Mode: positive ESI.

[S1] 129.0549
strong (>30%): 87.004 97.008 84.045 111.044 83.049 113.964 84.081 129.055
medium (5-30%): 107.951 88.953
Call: Precursor loses H2O to 111.044, CH2O2 to 83.049. Low-mass fragments fit 111.044 C6H7O2+, 84.045 C4H6NO+, 83.049 C5H7O+. Often a marker: 84.045 (glutamate or glutamine fragment); isomers are possible. No confident formula. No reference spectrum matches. RT = 1.4 min

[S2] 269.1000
strong (>30%): 269.100 [precursor]
medium (5-30%): 181.084 [C8H14NaO3+]
weak (<5%): 209.079 [C9H14NaO4+] 123.081 97.065 [C6H9O+] 207.100 [C10H16NaO3+] 230.918 139.076 [C8H11O2+] 251.090 [C11H16NaO5+] 109.065 [C7H9O+]
Call: Ion formula probably C11H18NaO6+. (p = 0.81). RT = 1.5 min

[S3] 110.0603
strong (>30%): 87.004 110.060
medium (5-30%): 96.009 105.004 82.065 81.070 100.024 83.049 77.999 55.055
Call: Ion formula probably C6H8NO+. This scan alone may not settle the call. Some main peaks are unassigned, so the spectrum may be mixed. RT = 1.5 min

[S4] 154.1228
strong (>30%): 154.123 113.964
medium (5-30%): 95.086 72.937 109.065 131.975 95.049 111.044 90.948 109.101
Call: The ion is C9H16NO+. This scan alone may not settle the call. RT = 1.4 min

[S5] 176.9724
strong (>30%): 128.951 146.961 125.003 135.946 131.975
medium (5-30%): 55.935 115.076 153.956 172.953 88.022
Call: Likely inorganic or metal-containing ion. (p = 0.80). RT = 1.3 min

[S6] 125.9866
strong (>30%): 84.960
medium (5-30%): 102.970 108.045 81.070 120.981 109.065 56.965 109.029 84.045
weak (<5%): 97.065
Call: Reads as calcium adduct ion (CaC3H4NO2+). (p = 0.65). RT = 1.4 min

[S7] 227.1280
strong (>30%): 100.112 123.081 121.102
medium (5-30%): 169.086 [C9H13O3+] 209.165 109.065 [C7H9O+] 111.044 [C6H7O2+] 151.076 [C9H11O2+] 97.065 [C6H9O+] 95.086 [C7H11+]
Call: Ion C12H19O4+, likely [M+H]+ of C12H18O4; structure open. (p = 0.89). RT = 1.4 min

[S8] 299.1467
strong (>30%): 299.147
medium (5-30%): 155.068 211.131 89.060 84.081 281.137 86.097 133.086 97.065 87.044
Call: Precursor loses H2O to 281.137. Low-mass fragments fit 133.086 C6H13O3+, 97.065 C6H9O+, 89.060 C4H9O2+, 87.044 C4H7O2+, 86.097 C5H12N+, 84.081 C5H10N+. Often a marker: 133.086 (polyethylene glycol unit), 89.060 (polyethylene glycol unit), 86.097 (leucine or isoleucine immonium); isomers are possible. No confident formula. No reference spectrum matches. RT = 1.3 min

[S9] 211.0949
strong (>30%): 211.095 [precursor] 123.081 135.045 107.086 [C8H11+] 153.091 [C9H13O2+] 153.055 109.065 [C7H9O+]
medium (5-30%): 111.081 [C7H11O+] 97.065 [C6H9O+] 151.112
Call: Ion formula probably C9H16NaO4+. The call may need more than this one scan. (p = 0.69). RT = 1.5 min

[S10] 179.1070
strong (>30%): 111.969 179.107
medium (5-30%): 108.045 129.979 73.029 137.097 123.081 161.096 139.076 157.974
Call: Precursor loses H2O to 161.096. Low-mass fragments fit 108.045 C6H6NO+, 73.029 C3H5O2+. No confident formula. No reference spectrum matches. RT = 1.5 min

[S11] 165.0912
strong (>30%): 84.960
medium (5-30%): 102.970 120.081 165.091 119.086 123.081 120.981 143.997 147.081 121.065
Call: Low-mass fragments fit 121.065 C8H9O+, 120.081 C8H10N+, 119.086 C9H11+. Often a marker: 120.081 (phenylalanine immonium); isomers are possible. No confident formula. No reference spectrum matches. RT = 1.4 min

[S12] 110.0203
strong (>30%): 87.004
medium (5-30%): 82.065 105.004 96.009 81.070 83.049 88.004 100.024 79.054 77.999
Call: Reads as magnesium adduct ion (MgC2H4N3O+). (p = 0.91). RT = 1.5 min

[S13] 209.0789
strong (>30%): 173.081 [C8H13O4+] 209.079 [precursor] 96.044 87.044 [C4H7O2+] 55.055 [C4H7+] 97.065 [C6H9O+]
medium (5-30%): 95.049 [C6H7O+] 162.055 149.096 123.081
Call: Ion formula probably C9H14NaO4+. This scan alone may not settle the call. (p = 0.76). RT = 1.3 min

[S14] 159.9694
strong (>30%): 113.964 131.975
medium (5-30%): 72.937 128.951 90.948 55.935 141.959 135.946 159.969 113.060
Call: Likely inorganic or metal-containing ion. (p = 0.80). RT = 1.3 min

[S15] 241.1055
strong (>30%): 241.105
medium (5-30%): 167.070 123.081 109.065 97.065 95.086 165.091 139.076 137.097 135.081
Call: Low-mass fragments fit 135.081 C9H11O+, 109.065 C7H9O+, 97.065 C6H9O+, 95.086 C7H11+. No confident formula. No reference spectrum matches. RT = 1.4 min

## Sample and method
Organism or sample type: Mus musculus
Mass spectrometer: Q Exactive
Material: feces
Treatment: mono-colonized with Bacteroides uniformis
Title: Mono-Colonized GF Reporter Mice
Repository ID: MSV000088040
